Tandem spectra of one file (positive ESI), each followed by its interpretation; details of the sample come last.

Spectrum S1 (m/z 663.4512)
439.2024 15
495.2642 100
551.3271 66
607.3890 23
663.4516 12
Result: Likely Tris(2,4-di-tert-butylphenyl)phosphate, CC(C)(C)c1ccc(OP(=O)(Oc2ccc(C(C)(C)C)cc2C(C)(C)C)Oc2ccc(C(C)(C)C)cc2C(C)(C)C)c(C(C)(C)C)c1 or a close isomer (C42H63O4P, [M+H]+). Estimated probability 0.75. RT = 61.3 min.
Structure candidates for C42H63O4P [M+H]+, most likely first: Tris(2,4-di-tert-butylphenyl)phosphate, CC(C)(C)c1ccc(OP(=O)(Oc2ccc(C(C)(C)C)cc2C(C)(C)C)Oc2ccc(C(C)(C)C)cc2C(C)(C)C)c(C(C)(C)C)c1 40% | tris(3,5-ditert-butylphenyl) phosphate, CC(C)(C)c1cc(OP(=O)(Oc2cc(C(C)(C)C)cc(C(C)(C)C)c2)Oc2cc(C(C)(C)C)cc(C(C)(C)C)c2)cc(C(C)(C)C)c1 4% | not listed 56%
Peak formulas, by exact mass: m/z 663.4516 precursor | m/z 607.3890 C38H56O4P+ (loss of C4H8) | m/z 551.3271 C34H48O4P+ | m/z 495.2642 C30H40O4P+ | m/z 439.2024 C26H32O4P+

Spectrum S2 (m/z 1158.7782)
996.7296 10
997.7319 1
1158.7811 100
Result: [M+Na]+ of C60H113NO18; a weak lead is CCCCCCCCCCCCCC=CC(O)C(COC1OC(CO)C(O)C(OC2OC(CO)C(O)C(O)C2O)C1OC1OC(CO)C(O)C(O)C1O)NC(=O)CCCCCCCCCCCCCCCCCCCCCCC or something close to it. Likely class: Sphingolipids. Estimated probability 0.52. RT = 61.3 min.
Structure candidates for C60H113NO18 [M+Na]+, most likely first: CCCCCCCCCCCCCC=CC(O)C(COC1OC(CO)C(O)C(OC2OC(CO)C(O)C(O)C2O)C1OC1OC(CO)C(O)C(O)C1O)NC(=O)CCCCCCCCCCCCCCCCCCCCCCC 28% | CCCCCCCCCCCCCC=CC(O)C(COC1OC(COC2OC(CO)C(OC3OC(CO)C(O)C(O)C3O)C(O)C2O)C(O)C(O)C1O)NC(=O)CCCCCCCCCCCCCCCCCCCCCCC 9% | CCCCCCCCCCCCCC=CC(O)C(COC1OC(CO)C(OC2OC(CO)C(OC3OC(CO)C(O)C(O)C3O)C(O)C2O)C(O)C1O)NC(=O)CCCCCCCCCCCCCCCCCCCCCCC 7% | iGb3Cer d18:1/24:0, CCCCCCCCCCCCCC=CC(O)C(COC1OC(CO)C(OC2OC(CO)C(O)C(OC3OC(CO)C(O)C(O)C3O)C2O)C(O)C1O)NC(=O)CCCCCCCCCCCCCCCCCCCCCCC 5% | not listed 51%
Peak formulas, by exact mass: m/z 1158.7811 precursor | m/z 996.7296 C54H103NNaO13+

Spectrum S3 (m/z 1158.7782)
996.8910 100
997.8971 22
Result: Ion formula probably C60H113NNaO18+. A better scan would help confirm this. RT = 61.3 min

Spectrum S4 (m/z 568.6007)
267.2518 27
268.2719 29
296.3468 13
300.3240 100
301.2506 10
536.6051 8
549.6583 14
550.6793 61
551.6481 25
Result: Ion formula probably C37H78NO2+. RT = 61.7 min

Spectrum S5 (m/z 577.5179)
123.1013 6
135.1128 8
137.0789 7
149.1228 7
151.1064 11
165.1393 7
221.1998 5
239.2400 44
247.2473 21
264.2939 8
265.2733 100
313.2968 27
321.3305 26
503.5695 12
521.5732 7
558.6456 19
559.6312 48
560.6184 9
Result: Ion formula C37H69O4+; adduct and structure open. A better scan would help confirm this. RT = 60.9 min

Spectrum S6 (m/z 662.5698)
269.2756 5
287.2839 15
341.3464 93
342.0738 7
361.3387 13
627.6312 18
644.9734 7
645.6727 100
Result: Ion formula probably C41H76NO5+. A better scan would help confirm this. Some main peaks are unassigned, so the spectrum may be mixed. RT = 61.3 min

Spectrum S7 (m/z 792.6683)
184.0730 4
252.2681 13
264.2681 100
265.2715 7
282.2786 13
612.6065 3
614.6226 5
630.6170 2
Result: Tentatively the lipid HexCer 42:2;O2 (C48H91NO8, [M+H-H2O]+). Estimated probability 0.58. RT = 60.9 min.
Peak formulas, by exact mass: m/z 614.6226 C42H80NO+ | m/z 282.2786 C18H36NO+ | m/z 264.2681 C18H34N+ | m/z 252.2681 C17H34N+

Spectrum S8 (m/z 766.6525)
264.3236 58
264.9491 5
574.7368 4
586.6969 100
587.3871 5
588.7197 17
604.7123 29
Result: Ion formula C46H88NO7+; adduct and structure open. A better scan would help confirm this. Some main peaks are unassigned, so the spectrum may be mixed. RT = 61.0 min

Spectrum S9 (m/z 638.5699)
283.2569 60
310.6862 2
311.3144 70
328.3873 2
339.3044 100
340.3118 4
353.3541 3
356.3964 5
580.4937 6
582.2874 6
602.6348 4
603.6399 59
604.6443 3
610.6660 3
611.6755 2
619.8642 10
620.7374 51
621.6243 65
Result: Ion formula probably C39H76NO5+. RT = 61.2 min

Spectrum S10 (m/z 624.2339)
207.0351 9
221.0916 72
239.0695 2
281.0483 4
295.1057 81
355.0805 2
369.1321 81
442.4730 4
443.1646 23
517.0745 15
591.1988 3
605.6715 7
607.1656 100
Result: Likely siloxane background ion. A better scan would help confirm this. Estimated probability 0.93. RT = 61.1 min

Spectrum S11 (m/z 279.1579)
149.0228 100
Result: [M+H]+ of C16H22O4; a weak lead is Dibutyl phthalate, CCCCOC(=O)c1ccccc1C(=O)OCCCC or something close to it. Estimated probability 0.52. RT = 61.6 min.
Structure candidates for C16H22O4 [M+H]+, most likely first: Dibutyl phthalate, CCCCOC(=O)c1ccccc1C(=O)OCCCC 52% | Diisobutyl phthalate, CC(C)COC(=O)c1ccccc1C(=O)OCC(C)C 7% | MEHP, CCCCC(CC)COC(=O)c1ccccc1C(=O)O 5% | not listed 36%
Peak formulas, by exact mass: m/z 149.0228 C8H5O3+

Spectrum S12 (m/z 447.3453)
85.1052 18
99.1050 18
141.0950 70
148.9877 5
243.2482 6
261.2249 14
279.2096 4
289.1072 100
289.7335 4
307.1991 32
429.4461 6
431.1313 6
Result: Ion formula probably C28H47O4+. A better scan would help confirm this. Some main peaks are unassigned, so the spectrum may be mixed. RT = 61.3 min

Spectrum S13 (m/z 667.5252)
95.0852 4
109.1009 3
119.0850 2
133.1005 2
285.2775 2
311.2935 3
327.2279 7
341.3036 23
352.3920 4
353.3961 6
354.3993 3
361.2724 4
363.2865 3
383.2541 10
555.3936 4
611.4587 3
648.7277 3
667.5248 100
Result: Likely formula C41H72O5 ([M+Na]+, ion C41H72NaO5+). Estimated probability 0.95. RT = 61.4 min.
Peak formulas, by exact mass: m/z 667.5248 precursor | m/z 383.2541 C23H36NaO3+ | m/z 363.2865 C21H40NaO3+ | m/z 361.2724 C23H37O3+ | m/z 341.3036 C21H41O3+ | m/z 327.2279 C20H32NaO2+ | m/z 311.2935 C20H39O2+ | m/z 285.2775 C18H37O2+ | m/z 133.1005 C10H13+ | m/z 119.0850 C9H11+ | m/z 109.1009 C8H13+ | m/z 95.0852 C7H11+

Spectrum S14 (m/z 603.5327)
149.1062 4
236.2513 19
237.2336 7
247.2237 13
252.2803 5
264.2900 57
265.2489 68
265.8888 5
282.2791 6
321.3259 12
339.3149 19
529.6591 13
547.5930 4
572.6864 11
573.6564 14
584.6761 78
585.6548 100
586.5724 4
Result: Ion formula probably C39H71O4+. Some main peaks are unassigned, so the spectrum may be mixed. RT = 61.3 min

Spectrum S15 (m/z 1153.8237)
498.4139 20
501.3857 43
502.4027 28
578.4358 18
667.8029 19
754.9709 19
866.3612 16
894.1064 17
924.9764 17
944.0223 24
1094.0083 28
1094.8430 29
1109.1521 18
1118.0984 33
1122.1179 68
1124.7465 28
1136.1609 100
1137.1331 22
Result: Ion formula probably C60H117N2O18+. Another ion of the same compound would help confirm this. RT = 61.4 min

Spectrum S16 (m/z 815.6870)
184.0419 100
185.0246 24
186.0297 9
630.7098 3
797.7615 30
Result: Ion formula probably C47H94N2O6P+. The selected precursor is its M+2 isotope peak. RT = 61.3 min

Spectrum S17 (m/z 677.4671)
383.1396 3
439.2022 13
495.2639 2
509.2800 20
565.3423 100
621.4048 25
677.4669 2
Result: Ion formula probably C43H66O4P+. Estimated probability 0.52. RT = 61.1 min.
Peak formulas, by exact mass: m/z 677.4669 precursor | m/z 621.4048 C39H58O4P+ (loss of C4H8) | m/z 565.3423 C35H50O4P+ | m/z 509.2800 C31H42O4P+ | m/z 439.2022 C26H32O4P+

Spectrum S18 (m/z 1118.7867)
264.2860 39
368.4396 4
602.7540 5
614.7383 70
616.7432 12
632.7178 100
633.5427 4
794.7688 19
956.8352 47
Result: Ion formula C60H112NO17+; adduct and structure open. A better scan would help confirm this. Some main peaks are unassigned, so the spectrum may be mixed. RT = 61.4 min

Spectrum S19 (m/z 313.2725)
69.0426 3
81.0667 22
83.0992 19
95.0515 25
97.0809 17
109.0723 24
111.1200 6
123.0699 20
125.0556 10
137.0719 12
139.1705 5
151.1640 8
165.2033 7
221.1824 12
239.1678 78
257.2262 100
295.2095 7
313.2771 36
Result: Ion formula probably C19H37O3+. Some main peaks are unassigned, so the spectrum may be mixed. RT = 60.7 min

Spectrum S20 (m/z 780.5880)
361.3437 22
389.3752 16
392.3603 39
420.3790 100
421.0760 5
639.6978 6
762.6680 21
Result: Ion formula probably C45H83NO7P+. RT = 61.4 min

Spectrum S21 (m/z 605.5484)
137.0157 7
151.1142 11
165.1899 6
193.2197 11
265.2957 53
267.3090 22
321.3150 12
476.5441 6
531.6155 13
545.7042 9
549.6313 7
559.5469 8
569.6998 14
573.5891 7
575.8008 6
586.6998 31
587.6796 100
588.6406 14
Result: Ion formula probably C39H73O4+. RT = 60.8 min

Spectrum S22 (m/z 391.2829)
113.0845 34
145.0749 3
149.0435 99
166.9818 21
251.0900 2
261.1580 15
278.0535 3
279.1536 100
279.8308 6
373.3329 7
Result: Ion formula probably C24H39O4+. A better scan would help confirm this. Some main peaks are unassigned, so the spectrum may be mixed. RT = 60.9 min

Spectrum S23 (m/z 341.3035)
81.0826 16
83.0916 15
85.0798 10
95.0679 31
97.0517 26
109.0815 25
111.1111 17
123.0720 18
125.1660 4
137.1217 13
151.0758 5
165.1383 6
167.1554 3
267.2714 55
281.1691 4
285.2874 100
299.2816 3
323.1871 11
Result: Ion formula C21H41O3+; adduct and structure open. A better scan would help confirm this. Some main peaks are unassigned, so the spectrum may be mixed. RT = 61.5 min

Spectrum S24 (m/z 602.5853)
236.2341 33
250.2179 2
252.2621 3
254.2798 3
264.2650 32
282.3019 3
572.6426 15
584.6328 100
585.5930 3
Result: Ion formula C40H76NO2+; adduct and structure open. A better scan would help confirm this. Some main peaks are unassigned, so the spectrum may be mixed. RT = 61.5 min

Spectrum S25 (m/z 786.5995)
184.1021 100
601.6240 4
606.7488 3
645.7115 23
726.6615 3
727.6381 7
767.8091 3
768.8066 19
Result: Ion formula probably C44H85NO8P+. A better scan would help confirm this. RT = 61.0 min

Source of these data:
Sample origin: Homo sapiens
Acquired on: LTQ Orbitrap Velos
Preparation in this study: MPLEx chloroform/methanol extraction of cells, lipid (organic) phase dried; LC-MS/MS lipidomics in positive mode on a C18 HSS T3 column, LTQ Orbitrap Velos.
Treatment: icMERS-CoV infection
Material: primary lung fibroblasts
Method: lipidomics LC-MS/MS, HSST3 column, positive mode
Time: 0 h
Study: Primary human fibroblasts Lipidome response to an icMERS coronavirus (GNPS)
